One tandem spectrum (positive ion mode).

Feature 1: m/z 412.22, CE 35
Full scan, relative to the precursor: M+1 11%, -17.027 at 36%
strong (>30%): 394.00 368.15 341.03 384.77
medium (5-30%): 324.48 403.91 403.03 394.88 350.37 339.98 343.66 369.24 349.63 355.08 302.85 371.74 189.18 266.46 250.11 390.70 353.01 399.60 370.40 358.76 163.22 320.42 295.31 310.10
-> Ion formula probably C17H34NO10+. The call may need more than this one scan. Eluted at 20.5 min.

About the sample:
Organism listed for the study: Arabidopsis thaliana
Mass spectrometer: LTQ-FT (Thermo Fisher Scientific)
This injection: genotype: wild-type; tissue: leaf; isolate: KDRI2022_SE20_AT0001; organism: Arabidopsis thaliana
Dataset: Arabidopsis thaliana leaf metabolite analysis for a software test
